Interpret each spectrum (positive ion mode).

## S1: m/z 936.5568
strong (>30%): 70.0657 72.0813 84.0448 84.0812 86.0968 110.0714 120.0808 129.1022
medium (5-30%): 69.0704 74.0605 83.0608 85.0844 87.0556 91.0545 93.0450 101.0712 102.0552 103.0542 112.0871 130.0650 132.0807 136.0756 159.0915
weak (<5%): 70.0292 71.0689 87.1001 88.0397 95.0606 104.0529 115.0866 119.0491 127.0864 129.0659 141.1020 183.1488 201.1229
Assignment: Low-mass fragments fit 159.0915 C10H11N2+, 132.0807 C9H10N+, 130.0650 C9H8N+, 120.0808 C8H10N+, 112.0871 C5H10N3+, 110.0714 C5H8N3+, 103.0542 C8H7+, 102.0552 C4H8NO2+, 101.0712 C4H9N2O+, 93.0450 C5H5N2+, 91.0545 C7H7+, 87.0556 C3H7N2O+, 86.0968 C5H12N+, 84.0812 C5H10N+, 84.0448 C4H6NO+, 83.0608 C4H7N2+, 74.0605 C3H8NO+, 72.0813 C4H10N+, 70.0657 C4H8N+, 69.0704 C5H9+. Observed at 6.0 min.

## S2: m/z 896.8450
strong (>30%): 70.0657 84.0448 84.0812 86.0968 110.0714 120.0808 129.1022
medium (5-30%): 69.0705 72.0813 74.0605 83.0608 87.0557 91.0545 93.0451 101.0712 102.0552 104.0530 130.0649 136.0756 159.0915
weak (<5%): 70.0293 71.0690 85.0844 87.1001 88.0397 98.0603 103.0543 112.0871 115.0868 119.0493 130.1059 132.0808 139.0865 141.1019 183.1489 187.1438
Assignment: Low-mass fragments fit 159.0915 C10H11N2+, 130.0649 C9H8N+, 120.0808 C8H10N+, 110.0714 C5H8N3+, 102.0552 C4H8NO2+, 101.0712 C4H9N2O+, 93.0451 C5H5N2+, 91.0545 C7H7+, 87.0557 C3H7N2O+, 86.0968 C5H12N+, 84.0812 C5H10N+, 84.0448 C4H6NO+, 83.0608 C4H7N2+, 74.0605 C3H8NO+, 72.0813 C4H10N+, 70.0657 C4H8N+, 69.0705 C5H9+. Observed at 6.0 min.

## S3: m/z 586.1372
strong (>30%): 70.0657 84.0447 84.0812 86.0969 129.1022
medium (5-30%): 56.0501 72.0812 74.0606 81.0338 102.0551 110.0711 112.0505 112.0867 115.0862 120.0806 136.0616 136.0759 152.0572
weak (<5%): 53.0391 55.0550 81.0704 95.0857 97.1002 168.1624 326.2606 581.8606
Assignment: Low-mass fragments fit 120.0806 C8H10N+, 115.0862 C5H11N2O+, 112.0867 C5H10N3+, 112.0505 C4H6N3O+, 110.0711 C5H8N3+, 102.0551 C4H8NO2+, 86.0969 C5H12N+, 84.0812 C5H10N+, 84.0447 C4H6NO+, 81.0338 C5H5O+, 74.0606 C3H8NO+, 72.0812 C4H10N+, 70.0657 C4H8N+, 56.0501 C3H6N+. Observed at 6.1 min.

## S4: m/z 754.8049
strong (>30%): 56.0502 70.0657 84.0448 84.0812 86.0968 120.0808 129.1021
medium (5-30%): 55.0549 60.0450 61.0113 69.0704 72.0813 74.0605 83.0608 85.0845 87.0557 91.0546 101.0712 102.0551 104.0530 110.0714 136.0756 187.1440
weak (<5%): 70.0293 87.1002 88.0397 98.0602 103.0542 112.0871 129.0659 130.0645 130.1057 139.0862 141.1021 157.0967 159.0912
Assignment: Low-mass fragments fit 120.0808 C8H10N+, 110.0714 C5H8N3+, 102.0551 C4H8NO2+, 101.0712 C4H9N2O+, 91.0546 C7H7+, 87.0557 C3H7N2O+, 86.0968 C5H12N+, 84.0812 C5H10N+, 84.0448 C4H6NO+, 83.0608 C4H7N2+, 74.0605 C3H8NO+, 72.0813 C4H10N+, 70.0657 C4H8N+, 69.0704 C5H9+, 60.0450 C2H6NO+, 56.0502 C3H6N+, 55.0549 C4H7+. Observed at 6.1 min.

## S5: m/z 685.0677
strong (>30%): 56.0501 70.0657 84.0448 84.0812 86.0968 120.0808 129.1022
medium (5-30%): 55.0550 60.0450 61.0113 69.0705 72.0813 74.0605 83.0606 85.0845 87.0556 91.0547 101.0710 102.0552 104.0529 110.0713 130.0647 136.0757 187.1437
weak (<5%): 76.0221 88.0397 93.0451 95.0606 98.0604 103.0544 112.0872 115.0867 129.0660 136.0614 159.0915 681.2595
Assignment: Low-mass fragments fit 130.0647 C9H8N+, 120.0808 C8H10N+, 110.0713 C5H8N3+, 102.0552 C4H8NO2+, 101.0710 C4H9N2O+, 91.0547 C7H7+, 87.0556 C3H7N2O+, 86.0968 C5H12N+, 84.0812 C5H10N+, 84.0448 C4H6NO+, 83.0606 C4H7N2+, 74.0605 C3H8NO+, 72.0813 C4H10N+, 70.0657 C4H8N+, 69.0705 C5H9+, 60.0450 C2H6NO+, 56.0501 C3H6N+, 55.0550 C4H7+. Observed at 6.1 min.

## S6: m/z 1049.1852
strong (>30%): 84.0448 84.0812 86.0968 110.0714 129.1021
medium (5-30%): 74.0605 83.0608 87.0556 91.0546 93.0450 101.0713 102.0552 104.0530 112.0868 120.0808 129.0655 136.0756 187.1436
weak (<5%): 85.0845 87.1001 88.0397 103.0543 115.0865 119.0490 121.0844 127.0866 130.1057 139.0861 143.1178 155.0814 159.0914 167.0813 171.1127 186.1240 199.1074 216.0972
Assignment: Low-mass fragments fit 129.0655 C5H9N2O2+, 120.0808 C8H10N+, 112.0868 C5H10N3+, 110.0714 C5H8N3+, 102.0552 C4H8NO2+, 101.0713 C4H9N2O+, 93.0450 C5H5N2+, 91.0546 C7H7+, 87.0556 C3H7N2O+, 86.0968 C5H12N+, 84.0812 C5H10N+, 84.0448 C4H6NO+, 83.0608 C4H7N2+, 74.0605 C3H8NO+. Observed at 6.1 min.

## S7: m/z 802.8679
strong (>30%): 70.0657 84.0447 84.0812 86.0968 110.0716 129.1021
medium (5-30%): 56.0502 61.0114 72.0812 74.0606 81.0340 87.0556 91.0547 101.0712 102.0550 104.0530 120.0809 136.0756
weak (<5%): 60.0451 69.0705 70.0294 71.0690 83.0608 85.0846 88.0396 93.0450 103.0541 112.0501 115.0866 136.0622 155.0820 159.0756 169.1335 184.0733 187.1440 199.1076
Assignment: Low-mass fragments fit 120.0809 C8H10N+, 102.0550 C4H8NO2+, 101.0712 C4H9N2O+, 91.0547 C7H7+, 87.0556 C3H7N2O+, 86.0968 C5H12N+, 84.0812 C5H10N+, 84.0447 C4H6NO+, 81.0340 C5H5O+, 74.0606 C3H8NO+, 72.0812 C4H10N+, 70.0657 C4H8N+, 56.0502 C3H6N+. Observed at 6.2 min.

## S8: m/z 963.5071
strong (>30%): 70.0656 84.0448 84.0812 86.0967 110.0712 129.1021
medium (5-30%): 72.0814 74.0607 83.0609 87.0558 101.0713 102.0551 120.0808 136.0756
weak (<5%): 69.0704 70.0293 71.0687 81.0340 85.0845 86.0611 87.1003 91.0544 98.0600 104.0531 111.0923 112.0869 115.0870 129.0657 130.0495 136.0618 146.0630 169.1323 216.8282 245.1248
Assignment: Low-mass fragments fit 120.0808 C8H10N+, 110.0712 C5H8N3+, 102.0551 C4H8NO2+, 101.0713 C4H9N2O+, 87.0558 C3H7N2O+, 86.0967 C5H12N+, 84.0812 C5H10N+, 84.0448 C4H6NO+, 83.0609 C4H7N2+, 74.0607 C3H8NO+, 72.0814 C4H10N+, 70.0656 C4H8N+. Observed at 6.2 min.

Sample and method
Sample origin: Mus musculus
Acquired on: Q Exactive Plus
Run details: strain: C3H/HeJ; material: liver; treatment: infected, benznidazole; health: acute Chagas disease; time: 17 days after infection; method: C8 column, positive mode, Q Exactive Plus
Project: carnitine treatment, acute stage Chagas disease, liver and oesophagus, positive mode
